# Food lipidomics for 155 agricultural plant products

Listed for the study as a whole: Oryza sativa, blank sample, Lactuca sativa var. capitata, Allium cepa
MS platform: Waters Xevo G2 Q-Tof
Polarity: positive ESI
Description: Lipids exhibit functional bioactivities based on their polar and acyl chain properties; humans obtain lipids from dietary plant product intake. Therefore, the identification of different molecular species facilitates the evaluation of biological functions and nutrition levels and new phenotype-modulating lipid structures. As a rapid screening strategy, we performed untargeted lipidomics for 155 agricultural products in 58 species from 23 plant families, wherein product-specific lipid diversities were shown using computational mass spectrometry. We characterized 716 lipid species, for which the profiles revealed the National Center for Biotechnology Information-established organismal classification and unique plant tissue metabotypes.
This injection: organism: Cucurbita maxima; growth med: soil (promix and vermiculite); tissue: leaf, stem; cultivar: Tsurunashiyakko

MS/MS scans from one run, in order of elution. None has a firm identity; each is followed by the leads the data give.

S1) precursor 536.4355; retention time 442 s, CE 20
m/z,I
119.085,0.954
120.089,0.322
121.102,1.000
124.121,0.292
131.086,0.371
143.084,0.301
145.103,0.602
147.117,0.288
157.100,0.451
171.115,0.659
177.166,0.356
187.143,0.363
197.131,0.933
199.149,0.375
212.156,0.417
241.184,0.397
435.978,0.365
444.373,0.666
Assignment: No confident formula. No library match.

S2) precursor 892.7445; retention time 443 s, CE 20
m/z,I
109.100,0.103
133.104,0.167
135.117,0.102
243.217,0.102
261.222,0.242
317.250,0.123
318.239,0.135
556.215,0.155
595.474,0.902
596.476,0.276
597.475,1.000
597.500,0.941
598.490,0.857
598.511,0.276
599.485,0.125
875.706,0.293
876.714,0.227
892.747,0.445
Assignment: The ion is C57H98NO6+. This scan alone may not settle the call. Estimated probability 0.96.
Fragment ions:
109.100 C8H13+
135.117 C10H15+
261.222 C18H29O+
317.250 C21H33O2+
595.474 C39H63O4+
875.706 C57H95O6+
876.714 C56H94NO6+
892.747 C57H98NO6+ (precursor)

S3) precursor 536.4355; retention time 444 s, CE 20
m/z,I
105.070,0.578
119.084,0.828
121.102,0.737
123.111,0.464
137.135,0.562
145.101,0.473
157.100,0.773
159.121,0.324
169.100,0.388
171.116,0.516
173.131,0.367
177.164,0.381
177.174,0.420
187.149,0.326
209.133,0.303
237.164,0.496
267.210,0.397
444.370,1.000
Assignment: Fragments with one fitting formula: 105.070 C8H9+. Tentative formulas, best first: C32H58NO5+, score 0.18. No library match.

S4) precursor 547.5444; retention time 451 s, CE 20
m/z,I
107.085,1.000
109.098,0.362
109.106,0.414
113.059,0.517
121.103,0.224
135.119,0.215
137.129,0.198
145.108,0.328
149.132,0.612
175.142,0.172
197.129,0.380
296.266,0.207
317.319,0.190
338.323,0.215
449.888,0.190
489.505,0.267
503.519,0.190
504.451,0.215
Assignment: Tentative formulas, best first: C37H71O2+, score 0.63. If C37H71O2+: peaks explained: 503.519 C35H67O+, 489.505 C34H65O+, 317.319 C23H41+, 149.132 C11H17+, 135.119 C10H15+, 113.059 C6H9O2+, 107.085 C8H11+. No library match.

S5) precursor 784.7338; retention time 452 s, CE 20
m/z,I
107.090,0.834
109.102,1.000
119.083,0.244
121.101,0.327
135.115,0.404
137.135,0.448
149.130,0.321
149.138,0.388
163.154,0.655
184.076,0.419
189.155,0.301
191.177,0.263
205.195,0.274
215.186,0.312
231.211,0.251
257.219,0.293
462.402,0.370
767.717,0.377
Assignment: Fragments with one fitting formula: 163.154 C6H19N4O+, 149.138 C5H17N4O+, 109.102 C8H13+. No confident formula. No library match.

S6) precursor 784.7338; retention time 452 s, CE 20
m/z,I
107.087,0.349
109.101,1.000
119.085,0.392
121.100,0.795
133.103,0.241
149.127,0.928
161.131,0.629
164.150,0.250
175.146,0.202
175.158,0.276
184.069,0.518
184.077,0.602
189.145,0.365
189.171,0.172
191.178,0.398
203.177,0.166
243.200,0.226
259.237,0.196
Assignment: Fragments with one fitting formula: 149.127 C6H17N2O2+, 107.087 C8H11+. No confident formula. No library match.

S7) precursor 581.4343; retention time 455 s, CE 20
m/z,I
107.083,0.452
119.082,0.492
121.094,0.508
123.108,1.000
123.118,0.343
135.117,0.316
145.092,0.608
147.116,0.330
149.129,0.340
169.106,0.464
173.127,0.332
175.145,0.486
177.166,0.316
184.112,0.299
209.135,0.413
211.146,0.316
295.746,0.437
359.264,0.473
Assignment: Tentative composition C41H57O2+. This scan alone may not settle the call. Much of the strong signal is not assigned to this ion.

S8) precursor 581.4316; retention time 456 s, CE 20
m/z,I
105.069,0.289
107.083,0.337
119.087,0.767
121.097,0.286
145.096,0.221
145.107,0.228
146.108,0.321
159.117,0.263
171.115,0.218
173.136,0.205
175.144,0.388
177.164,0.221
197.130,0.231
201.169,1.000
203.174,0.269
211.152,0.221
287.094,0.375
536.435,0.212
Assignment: Tentative composition C41H57O2+. This scan alone may not settle the call. Much of the strong signal is not assigned to this ion.
